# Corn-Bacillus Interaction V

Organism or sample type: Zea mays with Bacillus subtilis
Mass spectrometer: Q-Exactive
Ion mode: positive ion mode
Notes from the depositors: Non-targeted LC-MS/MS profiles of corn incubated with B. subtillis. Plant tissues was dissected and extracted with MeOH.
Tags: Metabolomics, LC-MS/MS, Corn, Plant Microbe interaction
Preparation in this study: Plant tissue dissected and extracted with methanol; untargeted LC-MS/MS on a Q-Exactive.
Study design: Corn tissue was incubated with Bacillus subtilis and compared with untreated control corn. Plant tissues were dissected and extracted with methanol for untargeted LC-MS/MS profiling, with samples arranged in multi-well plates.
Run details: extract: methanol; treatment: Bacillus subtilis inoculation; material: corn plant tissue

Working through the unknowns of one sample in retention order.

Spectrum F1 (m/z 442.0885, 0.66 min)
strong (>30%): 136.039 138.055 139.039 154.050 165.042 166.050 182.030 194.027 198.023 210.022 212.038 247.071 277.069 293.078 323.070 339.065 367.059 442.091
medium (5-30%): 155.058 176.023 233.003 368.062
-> Fragments with one fitting formula: 154.050 C7H8NO3+, 139.039 C7H7O3+, 138.055 C7H8NO2+.

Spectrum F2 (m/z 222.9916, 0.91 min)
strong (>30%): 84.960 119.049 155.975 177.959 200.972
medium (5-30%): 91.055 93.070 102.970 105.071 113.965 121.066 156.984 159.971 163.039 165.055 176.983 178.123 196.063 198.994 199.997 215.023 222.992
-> Not annotated.

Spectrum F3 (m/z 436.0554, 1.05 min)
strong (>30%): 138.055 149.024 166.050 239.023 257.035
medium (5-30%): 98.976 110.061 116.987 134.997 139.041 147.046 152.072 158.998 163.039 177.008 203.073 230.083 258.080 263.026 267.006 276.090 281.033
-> Fragments with one fitting formula: 138.055 C7H8NO2+, 110.061 C6H8NO+.

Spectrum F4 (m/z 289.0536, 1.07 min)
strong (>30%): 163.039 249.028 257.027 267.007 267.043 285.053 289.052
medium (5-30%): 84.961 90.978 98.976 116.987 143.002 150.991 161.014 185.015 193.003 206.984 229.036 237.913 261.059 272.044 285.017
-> Likely iron adduct ion: FeC11H20NO2Cl+. (p = 0.84)

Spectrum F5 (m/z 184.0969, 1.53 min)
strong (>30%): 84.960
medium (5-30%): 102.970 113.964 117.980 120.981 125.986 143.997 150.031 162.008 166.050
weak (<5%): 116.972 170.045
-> Tentative composition C9H14NO3+. This spectrum alone may not be enough to confirm it. Much of the strong signal is not assigned to this ion.

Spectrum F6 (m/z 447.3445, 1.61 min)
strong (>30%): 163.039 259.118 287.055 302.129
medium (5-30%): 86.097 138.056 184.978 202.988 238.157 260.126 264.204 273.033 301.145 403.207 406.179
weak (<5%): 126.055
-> Fragments with one fitting formula: 138.056 C7H8NO2+, 86.097 C5H12N+.

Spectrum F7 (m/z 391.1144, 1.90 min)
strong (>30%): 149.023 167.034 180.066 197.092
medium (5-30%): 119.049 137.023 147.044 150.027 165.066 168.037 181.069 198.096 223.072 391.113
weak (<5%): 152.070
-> Tentative composition C18H19N2O8+. Another ion of the same compound would help confirm this. (p = 0.73).
Assigned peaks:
- m/z 119.049 C8H7O+
- m/z 137.023 C7H5O3+
- m/z 147.044 C9H7O2+
- m/z 149.023 C8H5O3+
- m/z 165.066 C8H9N2O2+
- m/z 167.034 C8H7O4+
- m/z 180.066 C9H10NO3+
- m/z 197.092 C9H13N2O3+
- m/z 223.072 C10H11N2O4+
- m/z 391.113 C18H19N2O8+ precursor

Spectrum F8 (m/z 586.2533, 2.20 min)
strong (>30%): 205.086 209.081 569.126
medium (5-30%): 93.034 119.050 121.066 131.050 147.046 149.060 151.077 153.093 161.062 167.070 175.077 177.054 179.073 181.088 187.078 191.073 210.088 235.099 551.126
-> [M+NH4]+ of C27H36O13; a weak lead is COc1cc(C=CCO)ccc1OC(CO)C(OC1OC(CO)C(O)C(O)C1O)c1cc(OC)c(O)c(OC)c1 or something close to it. (p = 0.52).
Assigned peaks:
- m/z 93.034 C6H5O+
- m/z 119.050 C8H7O+
- m/z 149.060 C9H9O2+
- m/z 167.070 C9H11O3+
- m/z 177.054 C10H9O3+
- m/z 179.073 C13H9N+•
- m/z 181.088 C13H11N+•
- m/z 191.073 C14H9N+•
- m/z 205.086 C12H13O3+
- m/z 209.081 C11H13O4+
- m/z 210.088 C11H14O4+•
- m/z 235.099 C16H13NO+•
Structure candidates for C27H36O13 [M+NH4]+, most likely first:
- COc1cc(C=CCO)ccc1OC(CO)C(OC1OC(CO)C(O)C(O)C1O)c1cc(OC)c(O)c(OC)c1: 0.15
- COc1cc(C=CCO)ccc1OC(CO)C(O)c1cc(OC)c(OC2OC(CO)C(O)C(O)C2O)c(OC)c1: 0.07
- Guaiacylglycerol beta-sinapyl ether 7-O-glucoside, COc1cc(C(OC2OC(CO)C(O)C(O)C2O)C(CO)Oc2c(OC)cc(C=CCO)cc2OC)ccc1O: 0.04
- Citrusin B, COc1cc(C(O)C(CO)Oc2c(OC)cc(C=CCO)cc2OC)ccc1OC1OC(CO)C(O)C(O)C1O: 0.03
- not listed: 0.71

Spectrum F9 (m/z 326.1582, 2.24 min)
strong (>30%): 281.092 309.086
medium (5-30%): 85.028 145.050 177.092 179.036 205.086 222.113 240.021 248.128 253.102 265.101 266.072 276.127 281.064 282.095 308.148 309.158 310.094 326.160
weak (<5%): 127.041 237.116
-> Precursor loses H2O to 308.148. Fragments with one fitting formula: 85.028 C4H5O2+.

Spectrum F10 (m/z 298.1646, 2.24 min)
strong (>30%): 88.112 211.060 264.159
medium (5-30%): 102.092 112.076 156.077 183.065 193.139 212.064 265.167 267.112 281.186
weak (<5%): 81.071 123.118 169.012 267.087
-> Tentative composition C15H24NO5+. (p = 0.83).
Assigned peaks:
- m/z 81.071 C6H9+
- m/z 88.112 C5H14N+
- m/z 102.092 C5H12NO+
- m/z 112.076 C6H10NO+
- m/z 183.065 C9H11O4+
- m/z 211.060 C10H11O5+ (loss of C5H13N)

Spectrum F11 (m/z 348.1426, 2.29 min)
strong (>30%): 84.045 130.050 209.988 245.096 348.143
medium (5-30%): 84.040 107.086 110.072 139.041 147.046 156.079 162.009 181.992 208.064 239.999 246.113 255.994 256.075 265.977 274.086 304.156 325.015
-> Fragments with one fitting formula: 130.050 C5H8NO3+, 107.086 C8H11+, 84.045 C4H6NO+.

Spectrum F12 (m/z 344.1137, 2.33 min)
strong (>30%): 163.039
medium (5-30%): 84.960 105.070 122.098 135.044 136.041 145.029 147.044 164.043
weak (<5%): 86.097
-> Ion formula C18H18NO6+; adduct and structure open. This scan alone may not settle the call. (p = 0.93).
Assigned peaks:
- m/z 105.070 C8H9+
- m/z 135.044 C8H7O2+
- m/z 145.029 C9H5O2+
- m/z 147.044 C9H7O2+
- m/z 163.039 C9H7O3+

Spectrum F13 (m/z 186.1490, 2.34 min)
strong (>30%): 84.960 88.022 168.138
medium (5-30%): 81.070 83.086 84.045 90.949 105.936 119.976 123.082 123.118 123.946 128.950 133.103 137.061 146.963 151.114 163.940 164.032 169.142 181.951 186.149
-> Ion C10H20NO2+, likely [M+H]+ of C10H19NO2; structure open. (p = 0.76).
Assigned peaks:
- m/z 81.070 C6H9+
- m/z 83.086 C6H11+
- m/z 84.045 C4H6NO+
- m/z 168.138 C10H18NO+ (loss of H2O)
- m/z 186.149 C10H20NO2+ precursor
Structure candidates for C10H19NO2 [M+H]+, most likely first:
- Atagabalin, CC1CC(CN)(CC(=O)O)CC1C: 0.33
- not listed: 0.67

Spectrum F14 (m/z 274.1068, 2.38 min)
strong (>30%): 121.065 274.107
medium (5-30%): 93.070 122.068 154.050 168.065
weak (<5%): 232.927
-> Tentative composition C15H16NO4+. (p = 0.81).
Assigned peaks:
- m/z 93.070 C7H9+
- m/z 121.065 C8H9O+
- m/z 154.050 C7H8NO3+
- m/z 168.065 C8H10NO3+
- m/z 274.107 C15H16NO4+ precursor

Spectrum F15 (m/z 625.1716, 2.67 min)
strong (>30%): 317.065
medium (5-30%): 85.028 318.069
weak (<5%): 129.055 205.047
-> Fragments with one fitting formula: 85.028 C4H5O2+. Tentative formulas, best first: C30H34NaO11S+ 0.48.

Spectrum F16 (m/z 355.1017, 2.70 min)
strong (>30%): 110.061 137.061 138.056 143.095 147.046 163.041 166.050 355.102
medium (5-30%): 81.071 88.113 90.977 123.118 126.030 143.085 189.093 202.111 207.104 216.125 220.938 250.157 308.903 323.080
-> Fragments with one fitting formula: 88.113 C5H14N+, 81.071 C6H9+.

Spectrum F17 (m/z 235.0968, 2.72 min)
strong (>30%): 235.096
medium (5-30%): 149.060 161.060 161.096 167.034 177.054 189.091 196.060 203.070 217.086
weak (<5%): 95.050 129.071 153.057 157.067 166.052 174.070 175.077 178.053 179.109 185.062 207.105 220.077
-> Ion C13H15O4+, likely [M+H]+ of C13H14O4; structure open. (p = 0.86).
Assigned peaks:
- m/z 149.060 C9H9O2+ (loss of C4H6O2)
- m/z 161.060 C10H9O2+ (loss of C3H6O2)
- m/z 161.096 C11H13O+ (loss of C2H2O3)
- m/z 167.034 C8H7O4+ (loss of C5H8)
- m/z 177.054 C10H9O3+ (loss of C3H6O)
- m/z 189.091 C12H13O2+ (loss of CH2O2)
- m/z 203.070 C12H11O3+ (loss of CH4O)
- m/z 217.086 C13H13O3+ (loss of H2O)
- m/z 235.096 C13H15O4+ precursor

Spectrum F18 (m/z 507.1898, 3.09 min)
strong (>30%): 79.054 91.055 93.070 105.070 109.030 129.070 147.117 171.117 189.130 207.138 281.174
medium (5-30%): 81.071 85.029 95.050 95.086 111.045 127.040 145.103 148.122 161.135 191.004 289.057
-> Fragments with one fitting formula: 171.117 C13H15+, 147.117 C11H15+, 129.070 C10H9+, 105.070 C8H9+, 93.070 C7H9+, 85.029 C4H5O2+, 79.054 C6H7+.

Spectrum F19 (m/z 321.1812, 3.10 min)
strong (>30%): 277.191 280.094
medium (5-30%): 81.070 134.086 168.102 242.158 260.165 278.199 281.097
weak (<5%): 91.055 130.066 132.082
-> Tentative composition C17H25N2O4+. This spectrum alone may not be enough to confirm it. Much of the strong signal is not assigned to this ion.

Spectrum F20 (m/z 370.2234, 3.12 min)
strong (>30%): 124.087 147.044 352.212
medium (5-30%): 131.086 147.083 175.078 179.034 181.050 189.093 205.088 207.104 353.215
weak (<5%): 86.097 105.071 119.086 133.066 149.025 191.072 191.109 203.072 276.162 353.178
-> Tentative composition C19H32NO6+. This spectrum alone may not be enough to confirm it. (p = 0.55).
Assigned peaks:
- m/z 105.071 C8H9+
- m/z 131.086 C10H11+
- m/z 147.044 C9H7O2+
- m/z 179.034 C9H7O4+
- m/z 181.050 C9H9O4+
- m/z 352.212 C19H30NO5+ (loss of H2O)

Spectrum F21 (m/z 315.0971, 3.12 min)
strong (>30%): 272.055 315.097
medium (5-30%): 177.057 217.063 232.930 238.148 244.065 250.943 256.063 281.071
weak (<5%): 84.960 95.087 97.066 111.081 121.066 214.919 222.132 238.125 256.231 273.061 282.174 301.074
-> Fragments with one fitting formula: 121.066 C8H9O+, 111.081 C7H11O+, 97.066 C6H9O+.

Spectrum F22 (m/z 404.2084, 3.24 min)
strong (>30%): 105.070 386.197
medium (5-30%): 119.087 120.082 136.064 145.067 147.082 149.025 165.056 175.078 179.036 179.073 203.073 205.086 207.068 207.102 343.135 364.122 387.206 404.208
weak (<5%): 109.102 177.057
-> Precursor loses H2O to 386.197. Fragments with one fitting formula: 105.070 C8H9+.
